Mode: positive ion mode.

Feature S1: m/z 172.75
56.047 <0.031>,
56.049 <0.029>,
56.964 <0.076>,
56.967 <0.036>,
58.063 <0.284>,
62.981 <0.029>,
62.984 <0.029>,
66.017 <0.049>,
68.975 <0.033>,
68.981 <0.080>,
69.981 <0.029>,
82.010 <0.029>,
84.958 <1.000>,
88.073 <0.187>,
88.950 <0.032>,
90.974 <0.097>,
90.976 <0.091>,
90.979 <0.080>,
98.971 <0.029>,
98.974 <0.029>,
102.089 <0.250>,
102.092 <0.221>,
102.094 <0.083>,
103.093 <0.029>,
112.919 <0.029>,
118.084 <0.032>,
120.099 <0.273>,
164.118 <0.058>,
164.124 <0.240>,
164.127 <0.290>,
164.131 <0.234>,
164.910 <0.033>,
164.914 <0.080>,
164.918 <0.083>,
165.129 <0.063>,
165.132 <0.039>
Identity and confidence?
Likely inorganic or metal-containing ion. This scan alone may not settle the call. tR 1.6 min.

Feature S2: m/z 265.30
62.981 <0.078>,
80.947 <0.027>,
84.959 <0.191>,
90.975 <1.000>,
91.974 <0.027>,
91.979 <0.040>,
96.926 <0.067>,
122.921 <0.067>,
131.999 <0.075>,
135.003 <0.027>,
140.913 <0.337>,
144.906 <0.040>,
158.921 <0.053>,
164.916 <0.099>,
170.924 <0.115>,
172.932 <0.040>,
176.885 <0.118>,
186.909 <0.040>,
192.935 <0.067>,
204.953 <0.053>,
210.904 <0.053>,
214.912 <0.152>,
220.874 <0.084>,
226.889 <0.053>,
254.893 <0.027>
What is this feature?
Likely inorganic or metal-containing ion. tR 1.6 min.

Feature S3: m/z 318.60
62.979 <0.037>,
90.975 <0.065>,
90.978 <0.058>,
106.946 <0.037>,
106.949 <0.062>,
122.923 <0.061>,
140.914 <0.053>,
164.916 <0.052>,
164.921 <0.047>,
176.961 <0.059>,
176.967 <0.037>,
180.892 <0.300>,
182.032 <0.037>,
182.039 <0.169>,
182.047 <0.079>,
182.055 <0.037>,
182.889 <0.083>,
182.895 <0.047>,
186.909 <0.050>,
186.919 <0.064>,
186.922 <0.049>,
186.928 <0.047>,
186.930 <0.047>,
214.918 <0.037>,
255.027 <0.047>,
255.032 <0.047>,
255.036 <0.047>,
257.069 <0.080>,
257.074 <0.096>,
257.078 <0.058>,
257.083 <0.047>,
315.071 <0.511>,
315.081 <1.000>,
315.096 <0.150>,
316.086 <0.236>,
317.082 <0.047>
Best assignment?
Likely inorganic or metal-containing ion. This scan alone may not settle the call. tR 1.6 min.

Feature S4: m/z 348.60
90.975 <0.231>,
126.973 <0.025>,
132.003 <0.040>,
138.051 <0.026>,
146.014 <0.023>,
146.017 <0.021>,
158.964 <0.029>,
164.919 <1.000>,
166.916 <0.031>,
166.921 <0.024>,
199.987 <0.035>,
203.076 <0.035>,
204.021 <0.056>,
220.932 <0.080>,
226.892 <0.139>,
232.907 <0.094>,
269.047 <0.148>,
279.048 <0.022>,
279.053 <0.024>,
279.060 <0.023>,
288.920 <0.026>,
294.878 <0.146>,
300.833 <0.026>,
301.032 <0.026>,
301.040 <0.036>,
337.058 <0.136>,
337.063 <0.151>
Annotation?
Likely inorganic or metal-containing ion. tR 1.6 min.

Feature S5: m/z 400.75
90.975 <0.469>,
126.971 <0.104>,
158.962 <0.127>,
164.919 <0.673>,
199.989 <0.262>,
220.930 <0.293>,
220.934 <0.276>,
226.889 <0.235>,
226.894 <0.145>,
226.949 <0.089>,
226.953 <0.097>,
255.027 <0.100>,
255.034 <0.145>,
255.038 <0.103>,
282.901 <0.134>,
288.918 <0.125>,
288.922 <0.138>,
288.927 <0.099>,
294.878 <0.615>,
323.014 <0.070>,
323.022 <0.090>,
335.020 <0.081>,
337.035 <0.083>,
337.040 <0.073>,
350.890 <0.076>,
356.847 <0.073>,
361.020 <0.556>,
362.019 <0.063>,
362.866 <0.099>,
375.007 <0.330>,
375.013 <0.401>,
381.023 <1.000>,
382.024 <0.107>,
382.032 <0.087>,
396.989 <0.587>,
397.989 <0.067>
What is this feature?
Likely inorganic or metal-containing ion. This scan alone may not settle the call. tR 1.6 min.

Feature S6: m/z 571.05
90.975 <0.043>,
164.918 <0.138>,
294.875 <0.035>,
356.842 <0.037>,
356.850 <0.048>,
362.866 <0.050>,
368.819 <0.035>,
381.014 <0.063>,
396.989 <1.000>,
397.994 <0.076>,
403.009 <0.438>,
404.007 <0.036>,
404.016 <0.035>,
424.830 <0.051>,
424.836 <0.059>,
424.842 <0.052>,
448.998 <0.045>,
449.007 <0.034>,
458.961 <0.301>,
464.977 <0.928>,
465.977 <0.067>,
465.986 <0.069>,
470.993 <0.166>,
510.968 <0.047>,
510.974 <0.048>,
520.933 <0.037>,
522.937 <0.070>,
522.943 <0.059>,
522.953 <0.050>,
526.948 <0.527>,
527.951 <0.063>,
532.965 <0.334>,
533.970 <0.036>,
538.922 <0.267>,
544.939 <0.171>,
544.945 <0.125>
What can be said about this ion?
Likely inorganic or metal-containing ion. tR 1.6 min.

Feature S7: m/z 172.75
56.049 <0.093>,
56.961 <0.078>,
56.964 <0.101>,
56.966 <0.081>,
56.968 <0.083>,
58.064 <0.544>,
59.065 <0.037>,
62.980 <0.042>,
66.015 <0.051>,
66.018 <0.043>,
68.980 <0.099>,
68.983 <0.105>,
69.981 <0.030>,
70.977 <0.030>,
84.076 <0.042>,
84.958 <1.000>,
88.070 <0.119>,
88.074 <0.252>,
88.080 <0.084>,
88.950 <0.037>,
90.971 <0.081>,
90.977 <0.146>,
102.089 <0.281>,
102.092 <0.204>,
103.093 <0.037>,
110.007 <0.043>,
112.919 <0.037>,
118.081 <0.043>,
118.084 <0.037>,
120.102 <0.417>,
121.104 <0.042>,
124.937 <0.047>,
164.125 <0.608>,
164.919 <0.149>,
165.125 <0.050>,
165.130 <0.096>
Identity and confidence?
Likely inorganic or metal-containing ion. This scan alone may not settle the call. tR 1.6 min.

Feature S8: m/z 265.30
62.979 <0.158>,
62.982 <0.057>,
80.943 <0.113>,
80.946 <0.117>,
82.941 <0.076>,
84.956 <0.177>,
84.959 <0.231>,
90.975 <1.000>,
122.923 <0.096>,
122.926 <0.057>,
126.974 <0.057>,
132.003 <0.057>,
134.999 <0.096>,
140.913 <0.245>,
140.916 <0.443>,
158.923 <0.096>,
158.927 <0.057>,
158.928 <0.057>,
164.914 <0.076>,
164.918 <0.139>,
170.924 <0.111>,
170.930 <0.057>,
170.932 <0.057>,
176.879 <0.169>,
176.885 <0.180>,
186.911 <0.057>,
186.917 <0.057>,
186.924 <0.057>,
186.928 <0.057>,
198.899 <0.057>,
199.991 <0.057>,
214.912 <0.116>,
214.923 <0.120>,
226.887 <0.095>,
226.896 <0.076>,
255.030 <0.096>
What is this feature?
Likely inorganic or metal-containing ion. This scan alone may not settle the call. tR 1.6 min.

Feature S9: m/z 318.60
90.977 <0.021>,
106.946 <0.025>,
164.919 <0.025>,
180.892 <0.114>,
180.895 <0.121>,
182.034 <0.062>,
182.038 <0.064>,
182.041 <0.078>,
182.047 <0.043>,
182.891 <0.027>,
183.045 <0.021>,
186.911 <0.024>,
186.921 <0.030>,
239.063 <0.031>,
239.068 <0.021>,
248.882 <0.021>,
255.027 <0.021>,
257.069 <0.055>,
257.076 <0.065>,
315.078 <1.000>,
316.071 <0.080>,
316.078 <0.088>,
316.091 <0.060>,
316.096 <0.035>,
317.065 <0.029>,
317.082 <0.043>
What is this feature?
Likely inorganic or metal-containing ion. This scan alone may not settle the call. tR 1.6 min.

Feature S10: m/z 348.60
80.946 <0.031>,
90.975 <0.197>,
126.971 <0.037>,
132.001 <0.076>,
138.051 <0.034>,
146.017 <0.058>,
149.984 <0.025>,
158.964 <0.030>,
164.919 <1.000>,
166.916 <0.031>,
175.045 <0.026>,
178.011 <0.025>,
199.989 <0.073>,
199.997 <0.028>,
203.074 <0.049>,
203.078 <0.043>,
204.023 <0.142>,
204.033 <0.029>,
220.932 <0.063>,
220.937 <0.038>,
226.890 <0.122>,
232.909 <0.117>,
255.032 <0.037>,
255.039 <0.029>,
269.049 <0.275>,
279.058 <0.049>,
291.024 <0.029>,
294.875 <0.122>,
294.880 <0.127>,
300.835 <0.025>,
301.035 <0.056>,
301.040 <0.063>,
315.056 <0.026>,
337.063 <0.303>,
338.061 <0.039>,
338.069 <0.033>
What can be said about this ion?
Likely inorganic or metal-containing ion. This scan alone may not settle the call. tR 1.6 min.

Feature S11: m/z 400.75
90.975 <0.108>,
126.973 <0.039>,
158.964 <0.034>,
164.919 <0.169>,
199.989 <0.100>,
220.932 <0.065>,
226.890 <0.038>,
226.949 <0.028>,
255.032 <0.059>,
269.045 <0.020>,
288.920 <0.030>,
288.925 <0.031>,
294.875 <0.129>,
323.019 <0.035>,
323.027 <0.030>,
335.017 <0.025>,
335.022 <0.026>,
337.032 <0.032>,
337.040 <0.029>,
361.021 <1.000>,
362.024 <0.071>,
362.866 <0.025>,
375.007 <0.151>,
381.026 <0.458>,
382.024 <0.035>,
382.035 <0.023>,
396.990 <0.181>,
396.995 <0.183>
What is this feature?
Likely inorganic or metal-containing ion. This scan alone may not settle the call. tR 1.6 min.

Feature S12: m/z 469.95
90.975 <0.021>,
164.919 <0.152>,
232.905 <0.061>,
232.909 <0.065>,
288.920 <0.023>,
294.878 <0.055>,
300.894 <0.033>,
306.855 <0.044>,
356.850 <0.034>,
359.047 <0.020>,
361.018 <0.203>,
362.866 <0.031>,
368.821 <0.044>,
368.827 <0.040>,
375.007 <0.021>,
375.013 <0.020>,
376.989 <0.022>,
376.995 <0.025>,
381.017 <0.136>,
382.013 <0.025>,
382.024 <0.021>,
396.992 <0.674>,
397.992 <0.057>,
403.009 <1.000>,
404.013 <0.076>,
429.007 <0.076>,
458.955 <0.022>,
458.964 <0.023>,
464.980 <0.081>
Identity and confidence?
Likely inorganic or metal-containing ion. This scan alone may not settle the call. tR 1.6 min.

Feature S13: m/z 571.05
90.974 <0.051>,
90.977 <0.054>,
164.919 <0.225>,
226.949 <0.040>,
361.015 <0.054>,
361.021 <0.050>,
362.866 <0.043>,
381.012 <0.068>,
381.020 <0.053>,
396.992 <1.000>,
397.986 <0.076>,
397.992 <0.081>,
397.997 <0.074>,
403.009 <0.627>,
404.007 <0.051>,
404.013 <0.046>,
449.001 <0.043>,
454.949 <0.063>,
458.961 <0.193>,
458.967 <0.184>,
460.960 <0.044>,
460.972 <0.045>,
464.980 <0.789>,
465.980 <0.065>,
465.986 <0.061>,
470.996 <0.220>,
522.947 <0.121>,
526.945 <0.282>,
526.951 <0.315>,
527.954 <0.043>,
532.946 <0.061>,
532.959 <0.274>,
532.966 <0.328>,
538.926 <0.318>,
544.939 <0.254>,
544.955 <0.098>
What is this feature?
Likely inorganic or metal-containing ion. tR 1.6 min.

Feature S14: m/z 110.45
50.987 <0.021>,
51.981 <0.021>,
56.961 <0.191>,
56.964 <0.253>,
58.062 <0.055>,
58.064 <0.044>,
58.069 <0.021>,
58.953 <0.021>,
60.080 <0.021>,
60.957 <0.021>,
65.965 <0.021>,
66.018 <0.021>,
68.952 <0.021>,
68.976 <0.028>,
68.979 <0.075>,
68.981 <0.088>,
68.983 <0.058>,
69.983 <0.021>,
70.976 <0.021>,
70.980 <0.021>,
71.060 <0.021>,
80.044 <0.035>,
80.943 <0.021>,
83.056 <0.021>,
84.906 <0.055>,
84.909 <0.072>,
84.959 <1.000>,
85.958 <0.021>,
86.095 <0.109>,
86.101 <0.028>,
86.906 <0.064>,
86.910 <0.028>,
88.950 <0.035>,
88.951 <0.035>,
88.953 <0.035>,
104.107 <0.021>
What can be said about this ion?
Likely inorganic or metal-containing ion. tR 1.6 min.

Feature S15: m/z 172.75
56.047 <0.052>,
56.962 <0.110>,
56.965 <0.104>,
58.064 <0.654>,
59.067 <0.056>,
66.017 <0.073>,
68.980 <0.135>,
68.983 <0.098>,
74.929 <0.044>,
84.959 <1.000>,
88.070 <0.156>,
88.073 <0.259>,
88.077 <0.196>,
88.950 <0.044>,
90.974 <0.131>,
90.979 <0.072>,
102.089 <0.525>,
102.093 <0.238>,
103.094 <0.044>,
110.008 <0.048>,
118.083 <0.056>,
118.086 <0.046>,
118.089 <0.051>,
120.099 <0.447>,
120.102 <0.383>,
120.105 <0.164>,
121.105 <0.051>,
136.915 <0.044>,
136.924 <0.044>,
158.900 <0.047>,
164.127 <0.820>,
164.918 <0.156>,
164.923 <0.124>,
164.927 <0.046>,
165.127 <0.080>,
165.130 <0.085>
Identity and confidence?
Likely inorganic or metal-containing ion. This scan alone may not settle the call. tR 1.6 min.

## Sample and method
Study organism: Water
This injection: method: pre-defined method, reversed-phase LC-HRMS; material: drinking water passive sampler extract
